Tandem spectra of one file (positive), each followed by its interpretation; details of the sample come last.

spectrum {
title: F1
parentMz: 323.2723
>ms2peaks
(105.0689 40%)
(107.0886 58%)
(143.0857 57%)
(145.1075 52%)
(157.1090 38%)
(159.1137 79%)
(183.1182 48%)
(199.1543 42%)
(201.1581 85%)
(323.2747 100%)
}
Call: Tentative composition C24H35+. Possibly formed in the source. Much of the strong signal is not assigned to this ion. Eluted at 161 s. CE 20.

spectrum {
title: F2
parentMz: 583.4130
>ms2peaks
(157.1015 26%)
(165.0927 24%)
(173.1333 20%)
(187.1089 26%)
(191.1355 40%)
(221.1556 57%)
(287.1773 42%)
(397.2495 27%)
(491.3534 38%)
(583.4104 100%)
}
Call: Composition C40H55O3+; not identified further. Another ion of the same compound would help confirm this. Eluted at 162 s. CE 20.

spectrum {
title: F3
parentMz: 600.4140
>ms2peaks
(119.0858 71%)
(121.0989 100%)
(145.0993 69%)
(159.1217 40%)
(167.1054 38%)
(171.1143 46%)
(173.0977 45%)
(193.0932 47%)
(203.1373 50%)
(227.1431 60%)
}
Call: Small ions: 119.0858 C9H11+. Eluted at 158 s. CE 20.

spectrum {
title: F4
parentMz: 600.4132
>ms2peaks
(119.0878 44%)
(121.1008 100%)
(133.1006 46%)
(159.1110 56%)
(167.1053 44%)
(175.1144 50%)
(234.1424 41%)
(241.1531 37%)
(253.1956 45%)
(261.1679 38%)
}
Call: No annotation. Eluted at 155 s. CE 20.

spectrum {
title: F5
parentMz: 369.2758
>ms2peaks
(105.0695 56%) = C8H9+
(109.1018 23%) = C8H13+
(121.1033 45%)
(125.0588 60%) = C7H9O2+
(147.1124 26%)
(159.1190 29%)
(161.1325 100%) = C12H17+
(163.1457 32%)
(163.1561 25%)
(323.2752 45%) = C24H35+
}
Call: Tentative composition C25H37O2+. A better scan would help confirm this. Eluted at 162 s. CE 20.
Possible structures for C25H36O2 [M+H]+ (probability): Variecolin, C=C(C)C1CCC2(C)CCC3(C)CC4C(C)CC(=O)C4C(C=O)=CCC3C12: 0.18 | Emericolin D, C=C(C)C1CCC2(C)CCC3(C)CC4C(C)C=CC4C(C(=O)O)=CCC3C12: 0.06 | C=C1CCCC2C1(C)CCC(C)C2(C)CCC1=CCC(c2ccoc2)OC1: 0.04 | not listed: 0.72

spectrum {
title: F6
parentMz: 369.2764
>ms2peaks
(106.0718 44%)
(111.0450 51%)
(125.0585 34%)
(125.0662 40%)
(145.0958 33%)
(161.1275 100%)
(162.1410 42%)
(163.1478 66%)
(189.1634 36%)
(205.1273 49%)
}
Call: Composition C25H37O2+; not identified further. Much of the strong signal is not assigned to this ion. Eluted at 159 s. CE 20.

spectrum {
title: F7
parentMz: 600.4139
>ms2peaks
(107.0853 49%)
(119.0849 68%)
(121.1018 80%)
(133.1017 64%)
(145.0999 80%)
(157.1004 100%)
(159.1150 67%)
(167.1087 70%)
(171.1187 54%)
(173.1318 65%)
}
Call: Small ions: 107.0853 C8H11+. Eluted at 153 s. CE 20.

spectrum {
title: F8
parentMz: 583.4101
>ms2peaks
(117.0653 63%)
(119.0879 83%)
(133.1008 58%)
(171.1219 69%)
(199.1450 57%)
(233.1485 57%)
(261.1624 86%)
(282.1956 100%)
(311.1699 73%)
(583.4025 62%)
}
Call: Small ions: 117.0653 C4H9N2O2+. Eluted at 155 s. CE 20.

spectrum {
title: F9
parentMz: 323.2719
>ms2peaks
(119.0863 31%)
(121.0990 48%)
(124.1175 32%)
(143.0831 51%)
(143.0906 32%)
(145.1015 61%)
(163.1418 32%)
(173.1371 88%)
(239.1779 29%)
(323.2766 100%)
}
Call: Small ions: 145.1015 C11H13+, 119.0863 C9H11+. Eluted at 163 s. CE 20.

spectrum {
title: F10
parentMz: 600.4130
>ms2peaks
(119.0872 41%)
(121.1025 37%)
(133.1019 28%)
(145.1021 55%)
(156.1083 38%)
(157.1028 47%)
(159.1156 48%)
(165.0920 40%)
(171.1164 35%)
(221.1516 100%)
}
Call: Small ions: 145.1021 C11H13+. Eluted at 161 s. CE 20.

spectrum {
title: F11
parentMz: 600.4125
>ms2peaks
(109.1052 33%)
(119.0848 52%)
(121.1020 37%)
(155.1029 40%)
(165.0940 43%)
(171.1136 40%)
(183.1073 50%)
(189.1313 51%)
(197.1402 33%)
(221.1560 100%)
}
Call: No confident match or formula. Eluted at 160 s. CE 20.

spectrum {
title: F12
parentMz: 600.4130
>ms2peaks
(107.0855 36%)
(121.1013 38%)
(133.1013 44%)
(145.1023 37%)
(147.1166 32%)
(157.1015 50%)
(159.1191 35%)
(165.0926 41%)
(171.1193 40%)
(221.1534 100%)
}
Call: Small ions: 157.1015 C12H13+, 147.1166 C11H15+, 145.1023 C11H13+, 107.0855 C8H11+. Eluted at 161 s. CE 20.

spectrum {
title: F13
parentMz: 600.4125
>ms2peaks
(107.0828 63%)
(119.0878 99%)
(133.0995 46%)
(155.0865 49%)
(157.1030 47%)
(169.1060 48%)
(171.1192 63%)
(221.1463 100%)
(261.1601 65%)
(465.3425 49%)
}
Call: Small ions: 155.0865 C12H11+. Eluted at 160 s. CE 20.

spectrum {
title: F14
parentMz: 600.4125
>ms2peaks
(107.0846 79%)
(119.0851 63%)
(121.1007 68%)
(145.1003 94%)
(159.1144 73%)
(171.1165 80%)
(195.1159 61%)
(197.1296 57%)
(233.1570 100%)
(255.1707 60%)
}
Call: Small ions: 171.1165 C13H15+, 119.0851 C9H11+. Eluted at 155 s. CE 20.

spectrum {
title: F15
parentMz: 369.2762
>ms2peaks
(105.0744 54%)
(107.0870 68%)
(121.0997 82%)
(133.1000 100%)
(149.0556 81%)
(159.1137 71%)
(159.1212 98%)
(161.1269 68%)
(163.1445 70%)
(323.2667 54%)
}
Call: Tentative composition C25H37O2+. Much of the strong signal is not assigned to this ion. Eluted at 157 s. CE 20.

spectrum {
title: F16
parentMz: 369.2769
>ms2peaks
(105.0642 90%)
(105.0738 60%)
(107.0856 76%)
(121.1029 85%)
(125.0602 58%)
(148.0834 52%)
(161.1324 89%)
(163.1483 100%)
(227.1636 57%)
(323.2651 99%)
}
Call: Tentative composition C25H37O2+. Much of the strong signal is not assigned to this ion. Eluted at 158 s. CE 20.

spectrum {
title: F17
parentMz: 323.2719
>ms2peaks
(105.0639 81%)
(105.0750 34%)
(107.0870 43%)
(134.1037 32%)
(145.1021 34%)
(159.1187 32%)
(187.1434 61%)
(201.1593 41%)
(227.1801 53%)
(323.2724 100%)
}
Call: Tentative composition C24H35+. Possibly formed in the source. Much of the strong signal is not assigned to this ion. Eluted at 162 s. CE 20.

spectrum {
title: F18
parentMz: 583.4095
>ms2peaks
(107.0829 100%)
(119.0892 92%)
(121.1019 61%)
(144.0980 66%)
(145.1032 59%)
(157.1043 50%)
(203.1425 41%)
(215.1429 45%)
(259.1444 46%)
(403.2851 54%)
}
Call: Composition C40H55O3+; not identified further. Another ion of the same compound would help confirm this. Much of the strong signal is not assigned to this ion. Eluted at 157 s. CE 20.

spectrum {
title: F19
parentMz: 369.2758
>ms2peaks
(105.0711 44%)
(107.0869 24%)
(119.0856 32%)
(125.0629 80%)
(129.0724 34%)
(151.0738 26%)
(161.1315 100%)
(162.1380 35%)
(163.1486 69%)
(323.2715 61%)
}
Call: Tentative composition C25H37O2+. A better scan would help confirm this. Eluted at 162 s. CE 20.

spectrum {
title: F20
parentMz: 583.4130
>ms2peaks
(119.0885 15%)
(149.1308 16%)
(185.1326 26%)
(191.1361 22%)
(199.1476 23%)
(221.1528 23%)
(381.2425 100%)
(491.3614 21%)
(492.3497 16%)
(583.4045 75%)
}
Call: No annotation. Eluted at 162 s. CE 20.

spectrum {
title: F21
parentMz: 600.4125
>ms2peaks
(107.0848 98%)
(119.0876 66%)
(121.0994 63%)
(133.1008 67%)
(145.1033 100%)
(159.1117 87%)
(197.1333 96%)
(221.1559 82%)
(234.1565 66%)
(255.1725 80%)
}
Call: Not annotated. Eluted at 156 s. CE 20.

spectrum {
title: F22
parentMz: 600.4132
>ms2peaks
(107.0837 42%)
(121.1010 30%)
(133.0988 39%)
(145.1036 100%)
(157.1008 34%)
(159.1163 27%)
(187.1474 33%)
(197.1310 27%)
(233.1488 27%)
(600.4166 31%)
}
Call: Small ions: 159.1163 C12H15+, 157.1008 C12H13+. Eluted at 155 s. CE 20.

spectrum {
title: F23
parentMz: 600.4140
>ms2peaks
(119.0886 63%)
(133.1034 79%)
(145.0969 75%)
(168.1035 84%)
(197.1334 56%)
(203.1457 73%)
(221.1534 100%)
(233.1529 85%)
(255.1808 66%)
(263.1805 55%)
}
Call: Small ions: 145.0969 C6H13N2O2+. Eluted at 158 s. CE 20.

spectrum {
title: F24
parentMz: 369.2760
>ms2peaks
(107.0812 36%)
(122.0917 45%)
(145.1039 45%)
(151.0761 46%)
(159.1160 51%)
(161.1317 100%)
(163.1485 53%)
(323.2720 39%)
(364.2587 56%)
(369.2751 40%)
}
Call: Tentative composition C25H37O2+. Much of the strong signal is not assigned to this ion. Eluted at 156 s. CE 20.

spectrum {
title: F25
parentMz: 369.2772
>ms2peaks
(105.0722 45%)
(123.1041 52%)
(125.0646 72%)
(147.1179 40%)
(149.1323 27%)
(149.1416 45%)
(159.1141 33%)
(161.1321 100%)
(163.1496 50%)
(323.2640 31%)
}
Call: Tentative composition C25H37O2+. Much of the strong signal is not assigned to this ion. Eluted at 160 s. CE 20.

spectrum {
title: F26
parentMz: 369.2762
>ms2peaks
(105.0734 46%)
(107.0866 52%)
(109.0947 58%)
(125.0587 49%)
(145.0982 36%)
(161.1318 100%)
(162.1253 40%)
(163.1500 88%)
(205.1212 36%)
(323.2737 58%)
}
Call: Tentative composition C25H37O2+. Much of the strong signal is not assigned to this ion. Eluted at 157 s. CE 20.

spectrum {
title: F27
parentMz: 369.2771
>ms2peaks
(105.0715 51%)
(107.0871 45%)
(119.0847 36%) = C9H11+
(121.0996 43%)
(125.0608 50%) = C7H9O2+
(161.1252 25%)
(161.1332 100%) = C12H17+
(163.1478 60%) = C12H19+
(323.2754 39%) = C24H35+
(369.2771 23%) = precursor
}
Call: Tentative composition C25H37O2+. A better scan would help confirm this. Eluted at 160 s. CE 20.

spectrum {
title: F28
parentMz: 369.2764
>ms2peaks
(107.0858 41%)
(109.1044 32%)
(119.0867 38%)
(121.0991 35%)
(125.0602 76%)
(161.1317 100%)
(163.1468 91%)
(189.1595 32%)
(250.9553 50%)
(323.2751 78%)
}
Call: Tentative composition C25H37O2+. Eluted at 159 s. CE 20.

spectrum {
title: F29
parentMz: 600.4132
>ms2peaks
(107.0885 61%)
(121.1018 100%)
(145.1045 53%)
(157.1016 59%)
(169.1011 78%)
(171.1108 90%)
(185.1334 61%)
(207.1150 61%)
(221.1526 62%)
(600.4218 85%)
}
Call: Small ions: 169.1011 C13H13+, 157.1016 C12H13+. Eluted at 157 s. CE 20.

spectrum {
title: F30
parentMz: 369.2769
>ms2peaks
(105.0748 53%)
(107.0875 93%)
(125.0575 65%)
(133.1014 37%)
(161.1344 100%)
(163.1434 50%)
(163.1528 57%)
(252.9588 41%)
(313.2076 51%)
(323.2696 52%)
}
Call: Tentative composition C25H37O2+. Much of the strong signal is not assigned to this ion. Eluted at 158 s. CE 20.

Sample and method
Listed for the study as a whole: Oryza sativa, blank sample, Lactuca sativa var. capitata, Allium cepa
Instrument: Waters Xevo G2 Q-Tof
Run details: tissue: leaf; organism: Laurus nobilis
Project: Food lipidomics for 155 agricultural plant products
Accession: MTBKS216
